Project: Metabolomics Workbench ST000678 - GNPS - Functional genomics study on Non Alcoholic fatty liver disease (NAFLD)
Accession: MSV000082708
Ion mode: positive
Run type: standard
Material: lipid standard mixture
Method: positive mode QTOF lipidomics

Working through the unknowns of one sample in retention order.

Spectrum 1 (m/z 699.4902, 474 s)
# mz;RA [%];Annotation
253.2549;0.7;
426.3336;0.7;
429.2434;1.0;
552.4994;1.7;
579.5334;12.8;C35H72NaO4+
601.5177;21.2;C37H70NaO4+ loss of H3PO4
682.4860;1.1;
699.4908;100.0;precursor
Which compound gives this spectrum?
C37H73NaO8P+; most likely C37H73O8P as [M+Na]+. No structure assigned. Likely class: Glycerophospholipids.

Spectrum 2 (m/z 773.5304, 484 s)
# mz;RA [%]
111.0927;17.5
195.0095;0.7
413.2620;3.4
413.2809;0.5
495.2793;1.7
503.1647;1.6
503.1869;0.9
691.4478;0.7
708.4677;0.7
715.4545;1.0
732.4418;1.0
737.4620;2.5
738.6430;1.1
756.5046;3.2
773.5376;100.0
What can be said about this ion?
Precursor loses NH3 to 756.5046. By mass alone: 111.0927 C6H11N2+.

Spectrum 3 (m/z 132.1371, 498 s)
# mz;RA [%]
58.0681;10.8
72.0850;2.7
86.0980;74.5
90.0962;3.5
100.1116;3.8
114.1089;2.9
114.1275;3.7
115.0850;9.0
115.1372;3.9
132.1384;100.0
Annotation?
By mass alone: 114.1275 C7H16N+, 100.1116 C6H14N+.

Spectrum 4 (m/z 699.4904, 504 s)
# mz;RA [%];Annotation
429.2373;0.5;
579.5381;14.2;
601.5127;17.4;C37H70NaO4+ loss of H3PO4
682.4764;0.7;
699.4899;100.0;precursor
What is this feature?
C37H73NaO8P+; most likely C37H73O8P as [M+Na]+. No structure assigned. Likely class: Glycerophospholipids.

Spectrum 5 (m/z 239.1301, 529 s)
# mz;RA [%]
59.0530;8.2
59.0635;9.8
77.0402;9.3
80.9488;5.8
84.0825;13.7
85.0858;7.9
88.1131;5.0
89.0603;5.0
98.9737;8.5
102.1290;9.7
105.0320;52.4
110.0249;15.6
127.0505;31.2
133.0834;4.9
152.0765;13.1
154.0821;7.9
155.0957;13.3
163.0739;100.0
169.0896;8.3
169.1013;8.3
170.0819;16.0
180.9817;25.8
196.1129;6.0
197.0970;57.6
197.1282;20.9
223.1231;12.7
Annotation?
By mass alone: 169.1013 C13H13+, 102.1290 C6H16N+, 89.0603 C4H9O2+, 88.1131 C5H14N+.

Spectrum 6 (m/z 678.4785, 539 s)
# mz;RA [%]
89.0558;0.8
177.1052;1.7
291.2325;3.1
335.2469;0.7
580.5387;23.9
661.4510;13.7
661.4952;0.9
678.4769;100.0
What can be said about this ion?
C35H68NO11+; most likely C35H64O11 as [M+NH4]+. No structure assigned.

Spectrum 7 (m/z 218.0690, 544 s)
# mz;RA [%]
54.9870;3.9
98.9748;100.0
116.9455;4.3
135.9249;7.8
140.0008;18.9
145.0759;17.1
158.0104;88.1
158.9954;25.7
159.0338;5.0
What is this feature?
Likely calcium adduct ion: CaC5H17NO4Na+.

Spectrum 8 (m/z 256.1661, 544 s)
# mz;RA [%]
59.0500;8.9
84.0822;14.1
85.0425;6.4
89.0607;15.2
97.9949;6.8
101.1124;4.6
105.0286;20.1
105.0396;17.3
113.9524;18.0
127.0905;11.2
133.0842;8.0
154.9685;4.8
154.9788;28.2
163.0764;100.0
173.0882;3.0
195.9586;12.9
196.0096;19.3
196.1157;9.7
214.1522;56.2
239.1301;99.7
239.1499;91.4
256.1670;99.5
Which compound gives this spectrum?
By mass alone: 89.0607 C4H9O2+, 59.0500 C3H7O+.

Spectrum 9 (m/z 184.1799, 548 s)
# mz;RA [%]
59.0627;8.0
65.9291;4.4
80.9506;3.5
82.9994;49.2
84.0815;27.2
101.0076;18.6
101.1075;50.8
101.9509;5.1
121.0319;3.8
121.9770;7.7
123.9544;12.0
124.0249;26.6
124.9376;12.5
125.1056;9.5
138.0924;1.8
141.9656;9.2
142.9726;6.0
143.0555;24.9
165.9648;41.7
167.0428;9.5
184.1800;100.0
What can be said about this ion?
Ion formula probably C10H22N3+.

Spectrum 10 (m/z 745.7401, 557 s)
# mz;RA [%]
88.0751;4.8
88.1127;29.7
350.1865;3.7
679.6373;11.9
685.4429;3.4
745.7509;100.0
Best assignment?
By mass alone: 88.1127 C5H14N+, 88.0751 C4H10NO+.

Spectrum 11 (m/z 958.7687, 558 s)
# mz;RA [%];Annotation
301.1409;26.1;
680.6226;100.0;C42H82NO5+
958.7725;47.3;precursor
Identity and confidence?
Ion formula probably C56H105NNaO9+. This ion alone may not settle the call.

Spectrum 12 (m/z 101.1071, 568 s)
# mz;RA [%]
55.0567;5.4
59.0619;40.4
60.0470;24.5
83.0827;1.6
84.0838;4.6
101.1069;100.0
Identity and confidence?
C5H13N2+; most likely C5H12N2 as [M+H]+. No structure assigned.

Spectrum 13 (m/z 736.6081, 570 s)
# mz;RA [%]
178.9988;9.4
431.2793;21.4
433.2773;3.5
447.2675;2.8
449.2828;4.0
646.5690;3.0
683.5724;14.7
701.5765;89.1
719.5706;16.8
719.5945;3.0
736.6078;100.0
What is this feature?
Candidate ion formulas, none certain: C44H82NO7+ 0.33.

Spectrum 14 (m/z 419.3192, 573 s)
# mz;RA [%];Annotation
57.0740;6.5;
71.0872;12.6;
85.1019;12.7;C6H13+
127.1460;18.1;
149.0229;100.0;C8H5O3+
167.0320;6.7;
275.1636;15.2;C17H23O3+
293.1763;12.8;C17H25O4+
301.1380;18.9;
358.9401;6.5;
358.9537;6.5;
378.1287;4.5;
Annotation?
Ion formula probably C26H43O4+. This ion alone may not settle the call.

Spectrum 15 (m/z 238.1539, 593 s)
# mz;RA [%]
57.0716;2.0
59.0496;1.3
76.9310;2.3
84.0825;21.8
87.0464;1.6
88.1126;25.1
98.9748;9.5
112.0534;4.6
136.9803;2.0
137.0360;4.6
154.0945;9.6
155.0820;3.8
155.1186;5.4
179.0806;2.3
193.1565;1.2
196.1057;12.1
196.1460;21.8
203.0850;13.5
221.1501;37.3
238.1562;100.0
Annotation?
Precursor loses C3H6 to 196.1057. By mass alone: 155.1186 C8H15N2O+, 88.1126 C5H14N+.

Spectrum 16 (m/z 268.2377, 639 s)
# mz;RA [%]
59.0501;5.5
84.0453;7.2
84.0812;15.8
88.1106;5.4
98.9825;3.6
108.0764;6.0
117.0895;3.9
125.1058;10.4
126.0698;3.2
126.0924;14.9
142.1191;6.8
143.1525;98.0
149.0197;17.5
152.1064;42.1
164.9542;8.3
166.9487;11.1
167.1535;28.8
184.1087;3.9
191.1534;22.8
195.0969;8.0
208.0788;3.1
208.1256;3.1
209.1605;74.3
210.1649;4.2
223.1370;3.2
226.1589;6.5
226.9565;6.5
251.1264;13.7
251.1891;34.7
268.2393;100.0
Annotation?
By mass alone: 126.0924 C7H12NO+, 88.1106 C5H14N+, 84.0812 C5H10N+, 84.0453 C4H6NO+, 59.0501 C3H7O+.
